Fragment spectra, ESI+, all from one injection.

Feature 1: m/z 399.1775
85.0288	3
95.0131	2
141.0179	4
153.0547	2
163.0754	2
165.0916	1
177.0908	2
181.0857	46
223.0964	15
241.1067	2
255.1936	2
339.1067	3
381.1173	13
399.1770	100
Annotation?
Fragments with one fitting formula: 85.0288 C4H5O2+. Retention 361 s.

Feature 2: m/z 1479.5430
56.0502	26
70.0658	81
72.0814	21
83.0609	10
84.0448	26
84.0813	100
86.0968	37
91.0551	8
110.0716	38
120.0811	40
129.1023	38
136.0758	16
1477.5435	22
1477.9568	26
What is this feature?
Fragments with one fitting formula: 136.0758 C8H10NO+, 129.1023 C6H13N2O+, 120.0811 C8H10N+, 110.0716 C5H8N3+, 91.0551 C7H7+, 86.0968 C5H12N+, 84.0813 C5H10N+, 84.0448 C4H6NO+, 83.0609 C4H7N2+, 72.0814 C4H10N+, 70.0658 C4H8N+. Commonly read as 136.0758 (tyrosine immonium), 120.0811 (phenylalanine immonium), 110.0716 (histidine immonium), though other structures fit. Retention 363 s.

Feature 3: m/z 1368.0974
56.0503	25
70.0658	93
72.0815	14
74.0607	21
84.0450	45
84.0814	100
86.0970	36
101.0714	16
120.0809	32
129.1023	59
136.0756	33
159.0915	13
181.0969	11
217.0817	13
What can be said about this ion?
Fragments with one fitting formula: 129.1023 C6H13N2O+, 120.0809 C8H10N+, 101.0714 C4H9N2O+, 86.0970 C5H12N+, 84.0814 C5H10N+, 84.0450 C4H6NO+, 74.0607 C3H8NO+, 72.0815 C4H10N+, 70.0658 C4H8N+. Commonly read as 120.0809 (phenylalanine immonium), 86.0970 (leucine or isoleucine immonium), 84.0814 (lysine or pipecolate immonium), though other structures fit. Retention 400 s.

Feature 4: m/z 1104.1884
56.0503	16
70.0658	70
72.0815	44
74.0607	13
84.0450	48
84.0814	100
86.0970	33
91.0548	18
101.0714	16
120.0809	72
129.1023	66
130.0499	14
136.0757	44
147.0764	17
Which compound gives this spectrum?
Fragments with one fitting formula: 147.0764 C5H11N2O3+, 136.0757 C8H10NO+, 130.0499 C5H8NO3+, 129.1023 C6H13N2O+, 120.0809 C8H10N+, 101.0714 C4H9N2O+, 91.0548 C7H7+, 86.0970 C5H12N+, 84.0814 C5H10N+, 84.0450 C4H6NO+, 74.0607 C3H8NO+, 72.0815 C4H10N+, 70.0658 C4H8N+. Commonly read as 136.0757 (tyrosine immonium), 120.0809 (phenylalanine immonium), 91.0548 (benzyl or tropylium), though other structures fit. Retention 420 s.

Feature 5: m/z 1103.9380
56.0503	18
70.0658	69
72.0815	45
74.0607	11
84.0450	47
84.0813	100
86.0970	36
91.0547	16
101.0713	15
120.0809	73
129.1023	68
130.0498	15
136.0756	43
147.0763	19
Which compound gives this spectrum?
Fragments with one fitting formula: 130.0498 C5H8NO3+, 129.1023 C6H13N2O+, 120.0809 C8H10N+, 101.0713 C4H9N2O+, 91.0547 C7H7+, 86.0970 C5H12N+, 84.0813 C5H10N+, 84.0450 C4H6NO+, 74.0607 C3H8NO+, 72.0815 C4H10N+, 70.0658 C4H8N+. Commonly read as 120.0809 (phenylalanine immonium), 91.0547 (benzyl or tropylium), 86.0970 (leucine or isoleucine immonium), though other structures fit. Retention 420 s.

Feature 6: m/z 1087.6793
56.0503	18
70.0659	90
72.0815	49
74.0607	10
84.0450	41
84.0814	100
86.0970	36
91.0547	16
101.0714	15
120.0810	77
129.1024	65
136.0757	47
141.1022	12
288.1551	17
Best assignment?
Fragments with one fitting formula: 136.0757 C8H10NO+, 129.1024 C6H13N2O+, 120.0810 C8H10N+, 101.0714 C4H9N2O+, 91.0547 C7H7+, 86.0970 C5H12N+, 84.0814 C5H10N+, 84.0450 C4H6NO+, 74.0607 C3H8NO+, 72.0815 C4H10N+, 70.0659 C4H8N+. Commonly read as 136.0757 (tyrosine immonium), 120.0810 (phenylalanine immonium), 91.0547 (benzyl or tropylium), though other structures fit. Retention 423 s.

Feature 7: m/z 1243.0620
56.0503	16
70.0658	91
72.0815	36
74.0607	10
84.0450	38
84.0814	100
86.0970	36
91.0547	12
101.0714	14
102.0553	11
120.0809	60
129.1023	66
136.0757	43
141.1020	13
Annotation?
Fragments with one fitting formula: 136.0757 C8H10NO+, 129.1023 C6H13N2O+, 120.0809 C8H10N+, 102.0553 C4H8NO2+, 101.0714 C4H9N2O+, 91.0547 C7H7+, 86.0970 C5H12N+, 84.0814 C5H10N+, 84.0450 C4H6NO+, 74.0607 C3H8NO+, 72.0815 C4H10N+, 70.0658 C4H8N+. Commonly read as 136.0757 (tyrosine immonium), 120.0809 (phenylalanine immonium), 86.0970 (leucine or isoleucine immonium), though other structures fit. Retention 424 s.

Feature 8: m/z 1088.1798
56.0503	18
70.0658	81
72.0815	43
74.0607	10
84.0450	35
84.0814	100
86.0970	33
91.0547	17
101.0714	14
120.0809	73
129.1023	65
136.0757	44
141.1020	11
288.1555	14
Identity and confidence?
Fragments with one fitting formula: 136.0757 C8H10NO+, 129.1023 C6H13N2O+, 120.0809 C8H10N+, 101.0714 C4H9N2O+, 91.0547 C7H7+, 86.0970 C5H12N+, 84.0814 C5H10N+, 84.0450 C4H6NO+, 74.0607 C3H8NO+, 72.0815 C4H10N+, 70.0658 C4H8N+. Commonly read as 136.0757 (tyrosine immonium), 120.0809 (phenylalanine immonium), 91.0547 (benzyl or tropylium), though other structures fit. Retention 424 s.

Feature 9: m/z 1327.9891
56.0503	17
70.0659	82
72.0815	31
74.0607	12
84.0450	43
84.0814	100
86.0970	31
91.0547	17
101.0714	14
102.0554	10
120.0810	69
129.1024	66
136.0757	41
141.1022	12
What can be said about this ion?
Fragments with one fitting formula: 136.0757 C8H10NO+, 129.1024 C6H13N2O+, 120.0810 C8H10N+, 102.0554 C4H8NO2+, 101.0714 C4H9N2O+, 91.0547 C7H7+, 86.0970 C5H12N+, 84.0814 C5H10N+, 84.0450 C4H6NO+, 74.0607 C3H8NO+, 72.0815 C4H10N+, 70.0659 C4H8N+. Commonly read as 136.0757 (tyrosine immonium), 120.0810 (phenylalanine immonium), 91.0547 (benzyl or tropylium), though other structures fit. Retention 476 s.

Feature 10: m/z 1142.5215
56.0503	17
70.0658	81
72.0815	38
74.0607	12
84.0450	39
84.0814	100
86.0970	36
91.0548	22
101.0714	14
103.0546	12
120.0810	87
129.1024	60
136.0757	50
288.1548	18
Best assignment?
Fragments with one fitting formula: 136.0757 C8H10NO+, 129.1024 C6H13N2O+, 120.0810 C8H10N+, 103.0546 C8H7+, 101.0714 C4H9N2O+, 91.0548 C7H7+, 86.0970 C5H12N+, 84.0814 C5H10N+, 84.0450 C4H6NO+, 74.0607 C3H8NO+, 72.0815 C4H10N+, 70.0658 C4H8N+. Commonly read as 136.0757 (tyrosine immonium), 120.0810 (phenylalanine immonium), 91.0548 (benzyl or tropylium), though other structures fit. Retention 478 s.

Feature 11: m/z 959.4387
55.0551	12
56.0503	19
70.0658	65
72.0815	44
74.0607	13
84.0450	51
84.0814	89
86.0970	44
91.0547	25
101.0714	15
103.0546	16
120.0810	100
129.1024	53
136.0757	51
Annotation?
Fragments with one fitting formula: 136.0757 C8H10NO+, 129.1024 C6H13N2O+, 120.0810 C8H10N+, 103.0546 C8H7+, 101.0714 C4H9N2O+, 91.0547 C7H7+, 86.0970 C5H12N+, 84.0814 C5H10N+, 84.0450 C4H6NO+, 74.0607 C3H8NO+, 72.0815 C4H10N+, 70.0658 C4H8N+. Commonly read as 136.0757 (tyrosine immonium), 120.0810 (phenylalanine immonium), 91.0547 (benzyl or tropylium), though other structures fit. Retention 478 s.

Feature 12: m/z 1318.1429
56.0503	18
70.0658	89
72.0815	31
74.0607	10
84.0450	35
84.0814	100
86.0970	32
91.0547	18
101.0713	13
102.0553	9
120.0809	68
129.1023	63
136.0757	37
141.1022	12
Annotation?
Fragments with one fitting formula: 136.0757 C8H10NO+, 129.1023 C6H13N2O+, 120.0809 C8H10N+, 102.0553 C4H8NO2+, 101.0713 C4H9N2O+, 91.0547 C7H7+, 86.0970 C5H12N+, 84.0814 C5H10N+, 84.0450 C4H6NO+, 74.0607 C3H8NO+, 72.0815 C4H10N+, 70.0658 C4H8N+. Commonly read as 136.0757 (tyrosine immonium), 120.0809 (phenylalanine immonium), 91.0547 (benzyl or tropylium), though other structures fit. Retention 479 s.

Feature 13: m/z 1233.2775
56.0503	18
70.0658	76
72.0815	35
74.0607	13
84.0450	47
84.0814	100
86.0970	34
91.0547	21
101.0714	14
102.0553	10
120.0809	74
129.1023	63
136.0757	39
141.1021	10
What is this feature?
Fragments with one fitting formula: 136.0757 C8H10NO+, 129.1023 C6H13N2O+, 120.0809 C8H10N+, 102.0553 C4H8NO2+, 101.0714 C4H9N2O+, 91.0547 C7H7+, 86.0970 C5H12N+, 84.0814 C5H10N+, 84.0450 C4H6NO+, 74.0607 C3H8NO+, 72.0815 C4H10N+, 70.0658 C4H8N+. Commonly read as 136.0757 (tyrosine immonium), 120.0809 (phenylalanine immonium), 91.0547 (benzyl or tropylium), though other structures fit. Retention 479 s.

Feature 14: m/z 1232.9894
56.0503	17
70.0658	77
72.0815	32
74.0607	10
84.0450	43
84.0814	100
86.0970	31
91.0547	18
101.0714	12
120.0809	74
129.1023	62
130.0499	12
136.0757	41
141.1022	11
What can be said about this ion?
Fragments with one fitting formula: 141.1022 C7H13N2O+, 136.0757 C8H10NO+, 130.0499 C5H8NO3+, 129.1023 C6H13N2O+, 120.0809 C8H10N+, 101.0714 C4H9N2O+, 91.0547 C7H7+, 86.0970 C5H12N+, 84.0814 C5H10N+, 84.0450 C4H6NO+, 74.0607 C3H8NO+, 72.0815 C4H10N+, 70.0658 C4H8N+. Commonly read as 136.0757 (tyrosine immonium), 120.0809 (phenylalanine immonium), 91.0547 (benzyl or tropylium), though other structures fit. Retention 479 s.

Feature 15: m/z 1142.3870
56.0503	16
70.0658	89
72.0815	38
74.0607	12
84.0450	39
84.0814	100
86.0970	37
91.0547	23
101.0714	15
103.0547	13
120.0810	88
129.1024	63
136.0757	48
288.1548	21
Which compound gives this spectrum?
Fragments with one fitting formula: 136.0757 C8H10NO+, 129.1024 C6H13N2O+, 120.0810 C8H10N+, 103.0547 C8H7+, 101.0714 C4H9N2O+, 91.0547 C7H7+, 86.0970 C5H12N+, 84.0814 C5H10N+, 84.0450 C4H6NO+, 74.0607 C3H8NO+, 72.0815 C4H10N+, 70.0658 C4H8N+. Commonly read as 136.0757 (tyrosine immonium), 120.0810 (phenylalanine immonium), 91.0547 (benzyl or tropylium), though other structures fit. Retention 480 s.

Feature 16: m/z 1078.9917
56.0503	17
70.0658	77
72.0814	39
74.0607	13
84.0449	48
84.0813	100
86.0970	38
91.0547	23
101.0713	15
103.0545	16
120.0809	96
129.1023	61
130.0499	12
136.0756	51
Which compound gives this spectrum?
Fragments with one fitting formula: 130.0499 C5H8NO3+, 129.1023 C6H13N2O+, 120.0809 C8H10N+, 103.0545 C8H7+, 101.0713 C4H9N2O+, 91.0547 C7H7+, 86.0970 C5H12N+, 84.0813 C5H10N+, 84.0449 C4H6NO+, 74.0607 C3H8NO+, 72.0814 C4H10N+, 70.0658 C4H8N+. Commonly read as 120.0809 (phenylalanine immonium), 91.0547 (benzyl or tropylium), 86.0970 (leucine or isoleucine immonium), though other structures fit. Retention 482 s.

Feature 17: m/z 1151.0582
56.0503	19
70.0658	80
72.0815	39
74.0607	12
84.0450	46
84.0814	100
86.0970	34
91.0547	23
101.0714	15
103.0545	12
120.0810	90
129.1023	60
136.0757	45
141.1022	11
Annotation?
Fragments with one fitting formula: 136.0757 C8H10NO+, 129.1023 C6H13N2O+, 120.0810 C8H10N+, 103.0545 C8H7+, 101.0714 C4H9N2O+, 91.0547 C7H7+, 86.0970 C5H12N+, 84.0814 C5H10N+, 84.0450 C4H6NO+, 74.0607 C3H8NO+, 72.0815 C4H10N+, 70.0658 C4H8N+. Commonly read as 136.0757 (tyrosine immonium), 120.0810 (phenylalanine immonium), 91.0547 (benzyl or tropylium), though other structures fit. Retention 488 s.

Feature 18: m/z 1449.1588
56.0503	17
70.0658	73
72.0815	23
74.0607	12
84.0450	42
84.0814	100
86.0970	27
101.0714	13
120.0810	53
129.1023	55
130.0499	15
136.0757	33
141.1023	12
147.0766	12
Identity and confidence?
Fragments with one fitting formula: 147.0766 C5H11N2O3+, 141.1023 C7H13N2O+, 136.0757 C8H10NO+, 130.0499 C5H8NO3+, 129.1023 C6H13N2O+, 120.0810 C8H10N+, 101.0714 C4H9N2O+, 86.0970 C5H12N+, 84.0814 C5H10N+, 84.0450 C4H6NO+, 74.0607 C3H8NO+, 72.0815 C4H10N+, 70.0658 C4H8N+. Commonly read as 136.0757 (tyrosine immonium), 120.0810 (phenylalanine immonium), 86.0970 (leucine or isoleucine immonium), though other structures fit. Retention 489 s.

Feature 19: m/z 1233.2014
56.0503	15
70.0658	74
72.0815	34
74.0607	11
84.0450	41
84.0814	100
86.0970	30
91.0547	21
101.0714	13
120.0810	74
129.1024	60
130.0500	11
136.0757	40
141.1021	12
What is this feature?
Fragments with one fitting formula: 136.0757 C8H10NO+, 130.0500 C5H8NO3+, 129.1024 C6H13N2O+, 120.0810 C8H10N+, 101.0714 C4H9N2O+, 91.0547 C7H7+, 86.0970 C5H12N+, 84.0814 C5H10N+, 84.0450 C4H6NO+, 74.0607 C3H8NO+, 72.0815 C4H10N+, 70.0658 C4H8N+. Commonly read as 136.0757 (tyrosine immonium), 120.0810 (phenylalanine immonium), 91.0547 (benzyl or tropylium), though other structures fit. Retention 493 s.

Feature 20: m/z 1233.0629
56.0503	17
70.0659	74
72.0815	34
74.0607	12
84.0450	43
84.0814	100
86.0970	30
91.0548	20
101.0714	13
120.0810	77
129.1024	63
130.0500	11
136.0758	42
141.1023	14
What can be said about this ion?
Fragments with one fitting formula: 141.1023 C7H13N2O+, 136.0758 C8H10NO+, 130.0500 C5H8NO3+, 129.1024 C6H13N2O+, 120.0810 C8H10N+, 101.0714 C4H9N2O+, 91.0548 C7H7+, 86.0970 C5H12N+, 84.0814 C5H10N+, 84.0450 C4H6NO+, 74.0607 C3H8NO+, 72.0815 C4H10N+, 70.0659 C4H8N+. Commonly read as 136.0758 (tyrosine immonium), 120.0810 (phenylalanine immonium), 91.0548 (benzyl or tropylium), though other structures fit. Retention 512 s.

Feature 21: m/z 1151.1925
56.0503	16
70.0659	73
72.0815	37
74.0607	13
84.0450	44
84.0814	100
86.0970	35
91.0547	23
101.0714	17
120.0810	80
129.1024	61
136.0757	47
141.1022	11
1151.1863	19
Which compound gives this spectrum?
Fragments with one fitting formula: 136.0757 C8H10NO+, 129.1024 C6H13N2O+, 120.0810 C8H10N+, 101.0714 C4H9N2O+, 91.0547 C7H7+, 86.0970 C5H12N+, 84.0814 C5H10N+, 84.0450 C4H6NO+, 74.0607 C3H8NO+, 72.0815 C4H10N+, 70.0659 C4H8N+. Commonly read as 136.0757 (tyrosine immonium), 120.0810 (phenylalanine immonium), 91.0547 (benzyl or tropylium), though other structures fit. Retention 513 s.

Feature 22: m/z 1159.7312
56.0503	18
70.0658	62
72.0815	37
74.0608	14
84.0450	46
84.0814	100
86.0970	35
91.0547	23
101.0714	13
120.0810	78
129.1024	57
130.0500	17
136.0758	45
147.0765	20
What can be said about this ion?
Fragments with one fitting formula: 147.0765 C5H11N2O3+, 136.0758 C8H10NO+, 130.0500 C5H8NO3+, 129.1024 C6H13N2O+, 120.0810 C8H10N+, 101.0714 C4H9N2O+, 91.0547 C7H7+, 86.0970 C5H12N+, 84.0814 C5H10N+, 84.0450 C4H6NO+, 74.0608 C3H8NO+, 72.0815 C4H10N+, 70.0658 C4H8N+. Commonly read as 136.0758 (tyrosine immonium), 120.0810 (phenylalanine immonium), 91.0547 (benzyl or tropylium), though other structures fit. Retention 522 s.

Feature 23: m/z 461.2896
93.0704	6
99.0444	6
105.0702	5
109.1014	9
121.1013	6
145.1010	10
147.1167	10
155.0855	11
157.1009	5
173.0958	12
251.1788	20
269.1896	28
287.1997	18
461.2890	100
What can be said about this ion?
Likely formula C27H40O6 ([M+H]+, ion C27H41O6+). Retention 542 s.
Peak formulas, by exact mass: 461.2890 C27H41O6+ precursor; 173.0958 C12H13O+; 157.1009 C12H13+; 155.0855 C12H11+; 147.1167 C11H15+; 145.1010 C11H13+; 121.1013 C9H13+; 109.1014 C8H13+; 105.0702 C8H9+; 99.0444 C5H7O2+; 93.0704 C7H9+

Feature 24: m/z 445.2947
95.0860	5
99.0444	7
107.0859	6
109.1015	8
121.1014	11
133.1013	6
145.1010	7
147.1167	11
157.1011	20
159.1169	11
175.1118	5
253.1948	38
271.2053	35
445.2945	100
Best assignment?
Likely formula C27H40O5 ([M+H]+, ion C27H41O5+). Likely class: Steroids and steroid derivatives. Retention 690 s.
Peak formulas, by exact mass: 445.2945 C27H41O5+ precursor; 175.1118 C12H15O+; 159.1169 C12H15+; 157.1011 C12H13+; 147.1167 C11H15+; 145.1010 C11H13+; 133.1013 C10H13+; 121.1014 C9H13+; 109.1015 C8H13+; 107.0859 C8H11+; 99.0444 C5H7O2+; 95.0860 C7H11+

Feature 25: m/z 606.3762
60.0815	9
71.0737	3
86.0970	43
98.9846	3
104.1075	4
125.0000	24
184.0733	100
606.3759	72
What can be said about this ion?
A weak lead: PC 22:2;O, C30H56NO9P, [M+H]+. Retention 734 s.
Peak formulas, by exact mass: 606.3759 C30H57NO9P+ precursor; 184.0733 C5H15NO4P+; 125.0000 C2H6O4P+; 86.0970 C5H12N+; 60.0815 C3H10N+

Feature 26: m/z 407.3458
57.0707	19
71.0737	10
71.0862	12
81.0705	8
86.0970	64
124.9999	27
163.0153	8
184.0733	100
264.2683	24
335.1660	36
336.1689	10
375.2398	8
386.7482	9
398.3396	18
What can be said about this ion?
Fragments with one fitting formula: 86.0970 C5H12N+, 81.0705 C6H9+, 71.0862 C5H11+. Retention 808 s.

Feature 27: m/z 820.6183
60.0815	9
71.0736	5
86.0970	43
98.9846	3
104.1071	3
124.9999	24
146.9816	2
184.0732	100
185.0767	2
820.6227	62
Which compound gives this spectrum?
Likely the lipid PC O-40:6 (C48H86NO7P, [M+H]+). Retention 852 s.
Peak formulas, by exact mass: 820.6227 C48H87NO7P+ precursor; 184.0732 C5H15NO4P+; 124.9999 C2H6O4P+; 86.0970 C5H12N+; 60.0815 C3H10N+

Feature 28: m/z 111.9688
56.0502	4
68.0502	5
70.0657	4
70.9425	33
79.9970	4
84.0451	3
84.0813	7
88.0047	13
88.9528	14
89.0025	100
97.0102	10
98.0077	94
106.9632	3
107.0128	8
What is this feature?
Not annotated. Retention 1030 s.

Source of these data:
Sample origin: Homo sapiens
Study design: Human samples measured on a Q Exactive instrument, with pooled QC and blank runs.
Sample: method: Q Exactive
Study: data grenoble-08-06-2020-blabla
